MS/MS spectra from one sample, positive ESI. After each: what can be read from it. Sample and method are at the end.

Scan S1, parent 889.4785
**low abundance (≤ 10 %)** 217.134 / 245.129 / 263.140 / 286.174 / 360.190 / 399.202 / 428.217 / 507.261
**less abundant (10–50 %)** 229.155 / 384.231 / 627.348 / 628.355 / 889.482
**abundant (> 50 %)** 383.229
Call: Tentatively CCC(C)C(NC(=O)C1CCCN1C(=O)CNC(=O)C1CCCN1C(=O)C(Cc1ccccc1)NC(=O)C1CCCN1C(=O)C(Cc1ccc(O)cc1)NC(=O)C(N)C(C)C)C(=O)O or a related isomer (C46H64N8O10, [M+H]+). RT = 241 s.
Chance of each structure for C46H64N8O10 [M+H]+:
CCC(C)C(NC(=O)C1CCCN1C(=O)CNC(=O)C1CCCN1C(=O)C(Cc1ccccc1)NC(=O)C1CCCN1C(=O)C(Cc1ccc(O)cc1)NC(=O)C(N)C(C)C)C(=O)O (38%)
something else (62%)

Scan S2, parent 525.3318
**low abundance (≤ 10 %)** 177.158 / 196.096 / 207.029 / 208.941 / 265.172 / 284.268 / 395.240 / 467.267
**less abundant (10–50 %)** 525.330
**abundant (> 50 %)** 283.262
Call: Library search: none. Candidate ion formulas, none certain: C31H45N2O5+, score 0.12. RT = 492 s

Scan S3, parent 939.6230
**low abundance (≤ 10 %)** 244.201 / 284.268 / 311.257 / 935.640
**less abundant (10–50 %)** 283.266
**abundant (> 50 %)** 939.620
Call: Likely formula C50H93O12P ([M+Na]+, ion C50H93NaO12P+). This ion alone may not settle the call. RT = 496 s

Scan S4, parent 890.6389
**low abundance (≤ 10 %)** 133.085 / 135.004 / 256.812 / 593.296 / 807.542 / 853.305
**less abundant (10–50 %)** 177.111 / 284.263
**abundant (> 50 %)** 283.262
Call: Tentatively CCCCCCCCCCCCCCCC(=O)OCCOCCOCCOCCOCCOCCOCCOCCOCCOCCOCCOCCOCCOCCO or a related isomer (C44H88O16, [M+NH4]+). RT = 503 s.
Chance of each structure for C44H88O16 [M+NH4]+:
CCCCCCCCCCCCCCCC(=O)OCCOCCOCCOCCOCCOCCOCCOCCOCCOCCOCCOCCOCCOCCO (65%)
something else (35%)

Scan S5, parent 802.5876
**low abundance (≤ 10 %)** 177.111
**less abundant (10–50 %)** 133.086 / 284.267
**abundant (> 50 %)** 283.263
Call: Main product ions: 283.263 C18H35O2+, 177.111 C8H17O4+, 133.086 C6H13O3+. [M+NH4]+ of C40H80O14; probably CCCCCCCCCCCCCCCC(=O)OCCOCCOCCOCCOCCOCCOCCOCCOCCOCCOCCOCCO or a near isomer. RT = 504 s.
Chance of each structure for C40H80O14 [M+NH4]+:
CCCCCCCCCCCCCCCC(=O)OCCOCCOCCOCCOCCOCCOCCOCCOCCOCCOCCOCCO (71%)
something else (29%)

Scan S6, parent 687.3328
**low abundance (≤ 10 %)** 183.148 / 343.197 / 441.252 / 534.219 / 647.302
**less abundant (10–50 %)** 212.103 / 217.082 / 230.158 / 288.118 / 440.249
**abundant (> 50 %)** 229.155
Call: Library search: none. Formula: undetermined. RT = 230 s

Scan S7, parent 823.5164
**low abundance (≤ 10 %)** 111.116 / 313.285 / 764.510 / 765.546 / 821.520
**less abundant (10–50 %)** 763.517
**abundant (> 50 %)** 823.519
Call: Ion formula probably C40H80KO14+. This ion alone may not settle the call. RT = 505 s

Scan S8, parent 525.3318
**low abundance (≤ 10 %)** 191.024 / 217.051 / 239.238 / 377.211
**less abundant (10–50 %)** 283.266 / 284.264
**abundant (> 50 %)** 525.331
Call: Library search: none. Candidate ion formulas, none certain: C29H50O6P+, score 0.22. RT = 495 s

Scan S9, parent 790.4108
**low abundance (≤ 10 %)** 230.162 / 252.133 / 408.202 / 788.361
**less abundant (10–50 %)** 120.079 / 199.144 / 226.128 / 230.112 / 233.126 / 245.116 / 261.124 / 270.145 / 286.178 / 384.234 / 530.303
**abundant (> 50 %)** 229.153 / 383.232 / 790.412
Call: Tentatively CCC(C)C(NC(=O)C1CCCN1C(=O)CNC(=O)C1CCCN1C(=O)C(Cc1ccccc1)NC(=O)C1CCCN1C(=O)C(N)Cc1ccc(O)cc1)C(=O)O or a related isomer (C41H55N7O9, [M+H]+). RT = 235 s.
Chance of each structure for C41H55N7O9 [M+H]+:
CCC(C)C(NC(=O)C1CCCN1C(=O)CNC(=O)C1CCCN1C(=O)C(Cc1ccccc1)NC(=O)C1CCCN1C(=O)C(N)Cc1ccc(O)cc1)C(=O)O (68%)
something else (32%)

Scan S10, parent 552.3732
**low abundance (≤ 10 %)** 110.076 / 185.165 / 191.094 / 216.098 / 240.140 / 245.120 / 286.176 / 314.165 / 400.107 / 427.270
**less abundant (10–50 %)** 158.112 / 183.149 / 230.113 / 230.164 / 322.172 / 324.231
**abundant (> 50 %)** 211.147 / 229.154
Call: Likely formula C28H49N5O6 ([M+H]+, ion C28H50N5O6+). A better scan would help confirm this. RT = 240 s.
Chance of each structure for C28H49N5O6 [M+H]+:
CCC(C)C(N)C(=O)N1CCCC1C(=O)NC(C(=O)N1CCCC1C(=O)NC(C(=O)O)C(C)CC)C(C)CC (in silico) (13%)
CC(C)CC(N)C(=O)N1CCCC1C(=O)NC(CC(C)C)C(=O)N1CCCC1C(=O)NC(CC(C)C)C(=O)O (4%)
something else (83%)

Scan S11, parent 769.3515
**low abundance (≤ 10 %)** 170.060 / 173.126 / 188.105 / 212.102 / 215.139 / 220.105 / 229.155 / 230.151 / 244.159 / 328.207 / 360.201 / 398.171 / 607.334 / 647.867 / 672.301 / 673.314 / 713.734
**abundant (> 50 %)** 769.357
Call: Likely formula C39H50N6O9 ([M+Na]+, ion C39H50N6NaO9+). This ion alone may not settle the call. RT = 253 s

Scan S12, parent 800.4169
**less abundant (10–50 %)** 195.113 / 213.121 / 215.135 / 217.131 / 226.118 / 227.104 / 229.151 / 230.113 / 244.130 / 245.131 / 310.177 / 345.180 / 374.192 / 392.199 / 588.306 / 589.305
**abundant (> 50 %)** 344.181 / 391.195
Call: Likely formula C39H57N7O11 ([M+H]+, ion C39H58N7O11+). Likely class: Carboxylic acids and derivatives. A better scan would help confirm this. RT = 234 s

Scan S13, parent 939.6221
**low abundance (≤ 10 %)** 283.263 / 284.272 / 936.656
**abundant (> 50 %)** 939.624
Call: Likely formula C50H93O12P ([M+Na]+, ion C50H93NaO12P+). This ion alone may not settle the call. RT = 496 s

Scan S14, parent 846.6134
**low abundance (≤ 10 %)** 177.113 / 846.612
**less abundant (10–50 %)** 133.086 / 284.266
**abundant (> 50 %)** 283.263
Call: Fragments: 283.263 C18H35O2+, 177.113 C8H17O4+, 133.086 C6H13O3+. [M+NH4]+ of C42H84O15; probably CCCCCCCCCCCCCCCC(=O)OCCOCCOCCOCCOCCOCCOCCOCCOCCOCCOCCOCCOCCO or a near isomer. RT = 502 s.
Chance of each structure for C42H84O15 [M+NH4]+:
CCCCCCCCCCCCCCCC(=O)OCCOCCOCCOCCOCCOCCOCCOCCOCCOCCOCCOCCOCCO (72%)
something else (28%)

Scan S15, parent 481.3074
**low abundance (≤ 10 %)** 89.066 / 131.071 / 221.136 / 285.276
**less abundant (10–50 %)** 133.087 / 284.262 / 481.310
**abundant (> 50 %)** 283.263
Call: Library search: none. Candidate ion formulas, none certain: C27H46O5P+, score 0.20. RT = 495 s

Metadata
MS platform: maXis
Project: Bile Acid Bioreactor Samples
Repository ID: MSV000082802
